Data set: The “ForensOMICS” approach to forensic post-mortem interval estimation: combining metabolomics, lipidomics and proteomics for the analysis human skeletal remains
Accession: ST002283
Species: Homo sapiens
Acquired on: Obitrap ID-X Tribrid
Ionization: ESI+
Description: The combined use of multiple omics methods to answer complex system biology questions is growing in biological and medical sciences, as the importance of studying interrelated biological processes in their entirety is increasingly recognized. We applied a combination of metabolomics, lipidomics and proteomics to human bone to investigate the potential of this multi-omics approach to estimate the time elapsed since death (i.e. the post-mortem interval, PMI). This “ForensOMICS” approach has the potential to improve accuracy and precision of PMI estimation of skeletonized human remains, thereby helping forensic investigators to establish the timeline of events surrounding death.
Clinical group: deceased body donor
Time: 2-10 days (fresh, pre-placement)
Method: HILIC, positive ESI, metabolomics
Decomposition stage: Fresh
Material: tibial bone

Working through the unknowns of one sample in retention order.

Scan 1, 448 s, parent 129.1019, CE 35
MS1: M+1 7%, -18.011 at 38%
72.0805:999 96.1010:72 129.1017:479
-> Ion formula C6H13N2O+; adduct and structure open. A better scan would help confirm this. Confidence 0.97.
Peak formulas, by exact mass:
72.0805 = C4H10N+ (C2H3NO lost)
129.1017 = C6H13N2O+ precursor

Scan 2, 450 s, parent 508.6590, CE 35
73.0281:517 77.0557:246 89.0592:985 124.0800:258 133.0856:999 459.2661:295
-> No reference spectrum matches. No confident formula. The spectrum may be mixed.

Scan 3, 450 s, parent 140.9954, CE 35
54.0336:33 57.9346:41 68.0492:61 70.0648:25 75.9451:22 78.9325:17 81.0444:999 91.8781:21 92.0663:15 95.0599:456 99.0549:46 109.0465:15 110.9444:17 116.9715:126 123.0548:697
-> Reads as inorganic or metal-containing ion. A better scan would help confirm this. Confidence 0.78. The spectrum may be mixed.

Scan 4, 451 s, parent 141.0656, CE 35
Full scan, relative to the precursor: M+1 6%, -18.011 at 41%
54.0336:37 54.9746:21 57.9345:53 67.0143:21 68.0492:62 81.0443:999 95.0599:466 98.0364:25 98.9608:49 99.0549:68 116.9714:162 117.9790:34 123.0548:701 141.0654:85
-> Tentatively imidazole propionate, O=C(O)CCc1c[nH]cn1 (C6H8N2O2, [M+H]+). Class: Azoles. Confidence 0.52.
Candidates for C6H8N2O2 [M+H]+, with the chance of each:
52% imidazole propionate, O=C(O)CCc1c[nH]cn1
5% 2-(1,2-dihydropyrazin-2-yl)acetic acid, O=C(O)CC1C=NC=CN1
43% other
Peak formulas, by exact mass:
68.0492 = C4H6N+ (C2H3NO2 lost)
81.0443 = C4H5N2+ (C2H4O2 lost)
95.0599 = C5H7N2+ (CH2O2 lost)
99.0549 = C4H7N2O+ (C2H2O lost)
123.0548 = C6H7N2O+ (H2O lost)
141.0654 = C6H9N2O2+ precursor

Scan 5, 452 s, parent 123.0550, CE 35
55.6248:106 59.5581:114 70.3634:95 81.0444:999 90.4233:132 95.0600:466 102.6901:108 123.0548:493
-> Likely formula C6H6N2O ([M+H]+, ion C6H7N2O+). Confidence 0.94.
Candidates, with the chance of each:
11% 2-Acetylpyrazine, CC(=O)c1cnccn1 as [M+H]+
5% imidazole propionate, O=C(O)CCc1c[nH]cn1 as [M+H-H2O]+
4% 1-pyrimidin-2-ylethenol, C=C(O)c1ncccn1 as [M+H]+
80% other
Peak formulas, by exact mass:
81.0444 = C4H5N2+ (C2H2O lost)
95.0600 = C5H7N2+ (CO lost)
123.0548 = C6H7N2O+ precursor

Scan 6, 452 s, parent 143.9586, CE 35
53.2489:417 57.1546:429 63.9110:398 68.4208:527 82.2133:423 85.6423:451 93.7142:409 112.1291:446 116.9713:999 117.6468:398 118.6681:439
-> Reads as inorganic or metal-containing ion. A better scan would help confirm this. Confidence 0.78.

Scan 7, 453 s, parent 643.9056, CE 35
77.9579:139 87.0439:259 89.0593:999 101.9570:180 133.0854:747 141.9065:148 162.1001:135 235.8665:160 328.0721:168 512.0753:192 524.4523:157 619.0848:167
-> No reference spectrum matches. No confident formula. The spectrum may be mixed.

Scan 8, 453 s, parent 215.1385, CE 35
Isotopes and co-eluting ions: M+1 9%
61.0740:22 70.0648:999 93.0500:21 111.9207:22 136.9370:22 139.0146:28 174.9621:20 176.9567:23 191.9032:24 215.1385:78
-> Tentative composition C10H19N2O3+. Class: Carboxylic acids and derivatives. Confidence 0.72.
Peak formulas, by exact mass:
70.0648 = C4H8N+
215.1385 = C10H19N2O3+ precursor
